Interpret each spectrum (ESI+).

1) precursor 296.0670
**++++ (over 50%)** 104.109 [C5H14NO+ choline] 296.066 [C8H20KNO6P+ (precursor)] 169.987 86.097 [C5H12N+]
**+++ (20 to 50%)** 180.904 236.993 [C5H11KO6P+ (piece *CCOP(=O)([O-])OCC(O)CO)]
**++ (5 to 20%)** 136.049 170.048 214.963 218.002 177.064 121.079 125.022 [C6H5O3+] 229.985 87.103 186.024 248.894 84.045 [C4H6NO+] 226.953 112.898 232.801
**+ (up to 5%)** 231.030 149.074 148.087 223.025 267.884 184.097
Assignment: [M+K]+ of C8H20NO6P, probably Glycero-3-phosphocholine, C[N+](C)(C)CCOP(=O)([O-])OCC(O)CO. This scan alone may not settle the call. Retention time: 16 s.
Possible structures for C8H20NO6P [M+K]+ (probability): Glycero-3-phosphocholine, C[N+](C)(C)CCOP(=O)([O-])OCC(O)CO (0.77); none of these (0.23)

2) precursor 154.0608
**++++ (over 50%)** 136.049 [C6H6N3O+ loss of H2O]
**++ (5 to 20%)** 88.992 110.074 83.065 136.111
**+ (up to 5%)** 112.041 [C5H6NO2+ loss of CH2N2]
Assignment: Likely formula C6H7N3O2 ([M+H]+, ion C6H8N3O2+). This scan alone may not settle the call. Retention time: 18 s.

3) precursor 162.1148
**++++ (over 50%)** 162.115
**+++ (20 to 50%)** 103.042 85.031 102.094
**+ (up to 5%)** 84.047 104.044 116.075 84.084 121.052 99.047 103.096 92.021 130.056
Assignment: Mass differences fit C3H9N to 103.042, C2H4O2 to 102.094. No confident formula. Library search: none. Retention time: 20 s.

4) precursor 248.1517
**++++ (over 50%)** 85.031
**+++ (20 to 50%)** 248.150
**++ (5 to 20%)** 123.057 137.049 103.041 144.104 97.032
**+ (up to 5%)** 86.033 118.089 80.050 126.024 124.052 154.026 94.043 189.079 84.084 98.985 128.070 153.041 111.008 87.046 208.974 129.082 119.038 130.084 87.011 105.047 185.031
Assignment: Ion formula probably C11H22NO5+. This scan alone may not settle the call. Much of the strong signal is not assigned to this ion. Retention time: 24 s.

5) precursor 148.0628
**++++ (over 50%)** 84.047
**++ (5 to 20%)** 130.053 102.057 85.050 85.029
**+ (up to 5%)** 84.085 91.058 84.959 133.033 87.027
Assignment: Mass differences fit H2O to 130.053, CH2O2 to 102.057, CH2O2 + H2O to 84.047. No confident formula. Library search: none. Retention time: 25 s.

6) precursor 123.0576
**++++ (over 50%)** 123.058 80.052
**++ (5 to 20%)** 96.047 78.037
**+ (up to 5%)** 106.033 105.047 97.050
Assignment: Mass differences fit HCN to 96.047, HNCO to 80.052, CH3NO to 78.037. No confident formula. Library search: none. Retention time: 26 s.

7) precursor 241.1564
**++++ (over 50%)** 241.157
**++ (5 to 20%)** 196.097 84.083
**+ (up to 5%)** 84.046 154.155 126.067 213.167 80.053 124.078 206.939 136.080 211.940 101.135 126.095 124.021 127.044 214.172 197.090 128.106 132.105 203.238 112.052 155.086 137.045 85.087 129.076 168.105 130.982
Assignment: Composition C12H21N2O3+; not identified further. This scan alone may not settle the call. Retention time: 28 s.

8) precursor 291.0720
**++++ (over 50%)** 159.030
**+++ (20 to 50%)** 88.042 154.941
**++ (5 to 20%)** 117.003 117.021 219.008 158.993 [C4N4NaO2+] 132.090 137.045 96.047 97.032 250.887 110.034 [C4H4N3O+] 88.115 204.943 84.053 279.839 136.934 129.012 97.995 160.031 105.075 121.086 166.944 86.097 266.924 245.060
**+ (up to 5%)** 162.093
Assignment: Tentatively Inosine, O=c1nc[nH]c2c1ncn2C1OC(CO)C(O)C1O (C10H12N4O5, [M+Na]+). This scan alone may not settle the call. Retention time: 33 s.
Possible structures for C10H12N4O5 [M+Na]+ (probability): Inosine, O=c1nc[nH]c2c1ncn2C1OC(CO)C(O)C1O (0.65); Allopurinol riboside, OCC1OC(n2ncc3c(O)ncnc32)C(O)C1O (0.03); none of these (0.32)

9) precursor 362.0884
**++++ (over 50%)** 136.064
**++ (5 to 20%)** 97.033 84.047 137.049 119.037 86.098 [C5H12N+] 188.933
**+ (up to 5%)** 105.028 154.027 200.042 113.002 362.088 [C11H17N5O7P+ (precursor)] 250.958 152.050 86.070 87.028 136.932 102.015 110.036 130.092 81.030 91.004 116.017 206.933 211.016 145.955 153.064 171.920
Assignment: Likely formula C11H16N5O7P ([M+H]+, ion C11H17N5O7P+). Retention time: 34 s.
Possible structures for C11H16N5O7P [M+H]+ (probability): COP(=O)(O)OCC1OC(n2cnc3c(N)ncnc32)C(O)C1O (0.30); none of these (0.70)

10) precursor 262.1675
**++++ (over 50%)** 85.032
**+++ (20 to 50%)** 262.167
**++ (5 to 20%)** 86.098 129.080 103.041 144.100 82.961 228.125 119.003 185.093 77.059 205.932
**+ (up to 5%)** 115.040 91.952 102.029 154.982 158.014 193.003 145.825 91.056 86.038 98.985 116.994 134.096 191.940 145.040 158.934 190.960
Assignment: Composition C12H24NO5+; not identified further. This scan alone may not settle the call. Much of the strong signal is not assigned to this ion. Retention time: 36 s.

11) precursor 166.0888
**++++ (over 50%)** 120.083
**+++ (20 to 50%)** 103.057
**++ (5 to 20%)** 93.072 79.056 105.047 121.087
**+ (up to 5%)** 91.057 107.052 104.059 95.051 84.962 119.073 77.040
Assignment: Mass differences fit CH2O2 to 120.083. Tentative formulas, best first: C6H16NO2S+ 0.22. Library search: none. Retention time: 45 s.

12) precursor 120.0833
**++++ (over 50%)** 103.056 [C5H11S+ loss of NH3] 120.083 [C5H14NS+ (precursor)]
**+++ (20 to 50%)** 105.047
**++ (5 to 20%)** 91.057 [C4H11S+ loss of CH3N] 77.040 95.051 93.072 104.061
**+ (up to 5%)** 118.067 102.051 84.085 117.060 96.943
Assignment: Ion formula probably C5H14NS+. The call may need more than this one scan. Retention time: 49 s.

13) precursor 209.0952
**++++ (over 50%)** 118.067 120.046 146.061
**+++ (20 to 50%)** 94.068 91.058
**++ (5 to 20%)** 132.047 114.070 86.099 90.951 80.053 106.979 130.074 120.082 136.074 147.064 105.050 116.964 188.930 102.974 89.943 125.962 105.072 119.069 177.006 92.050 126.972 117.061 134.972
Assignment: Mass differences fit C5H7NO3 to 80.053. No confident formula. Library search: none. Retention time: 50 s.

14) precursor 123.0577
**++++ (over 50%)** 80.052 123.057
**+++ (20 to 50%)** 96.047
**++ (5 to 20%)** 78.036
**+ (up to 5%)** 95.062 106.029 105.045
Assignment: Mass differences fit HCN to 96.047, HNCO to 80.052, CH3NO to 78.036. No confident formula. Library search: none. Retention time: 58 s.

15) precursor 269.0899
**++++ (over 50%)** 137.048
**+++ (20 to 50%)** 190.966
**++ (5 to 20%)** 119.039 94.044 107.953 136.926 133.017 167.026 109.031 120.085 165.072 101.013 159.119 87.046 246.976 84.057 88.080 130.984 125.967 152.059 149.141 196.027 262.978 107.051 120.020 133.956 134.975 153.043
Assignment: Ion formula probably C10H13N4O5+. Retention time: 60 s.
Possible structures for C10H12N4O5 [M+H]+ (probability): Inosine, O=c1nc[nH]c2c1ncn2C1OC(CO)C(O)C1O (0.07); Allopurinol riboside, OCC1OC(n2ncc3c(O)ncnc32)C(O)C1O (0.04); none of these (0.89)

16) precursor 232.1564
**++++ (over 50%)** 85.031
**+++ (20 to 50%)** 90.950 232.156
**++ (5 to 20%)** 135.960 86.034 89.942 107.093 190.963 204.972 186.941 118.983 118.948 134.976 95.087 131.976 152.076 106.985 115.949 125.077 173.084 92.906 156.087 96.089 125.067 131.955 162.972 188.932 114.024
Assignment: Composition C11H22NO4+; not identified further. This scan alone may not settle the call. Much of the strong signal is not assigned to this ion. Retention time: 86 s.

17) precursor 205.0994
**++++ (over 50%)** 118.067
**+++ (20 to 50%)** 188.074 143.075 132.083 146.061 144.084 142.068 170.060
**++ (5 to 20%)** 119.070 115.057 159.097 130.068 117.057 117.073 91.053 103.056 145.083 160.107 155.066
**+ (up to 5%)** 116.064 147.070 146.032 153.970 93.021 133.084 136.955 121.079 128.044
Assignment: Ion formula probably C11H13N2O2+. This scan alone may not settle the call. Much of the strong signal is not assigned to this ion. Retention time: 94 s.

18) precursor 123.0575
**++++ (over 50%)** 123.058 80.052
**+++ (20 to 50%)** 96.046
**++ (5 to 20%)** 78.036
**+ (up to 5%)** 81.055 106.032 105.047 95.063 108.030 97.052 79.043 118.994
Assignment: Mass differences fit HCN to 96.046, HNCO to 80.052, CH3NO to 78.036. No confident formula. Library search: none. Retention time: 101 s.

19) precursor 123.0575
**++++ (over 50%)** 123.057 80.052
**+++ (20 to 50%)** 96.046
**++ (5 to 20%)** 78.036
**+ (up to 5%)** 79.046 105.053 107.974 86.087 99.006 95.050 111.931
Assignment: Ion formula probably C3H11N2OS+. May be an in-source fragment. Retention time: 123 s.

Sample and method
Mass spectrometer: maXis
Sample: run type: pooled QC
Dataset: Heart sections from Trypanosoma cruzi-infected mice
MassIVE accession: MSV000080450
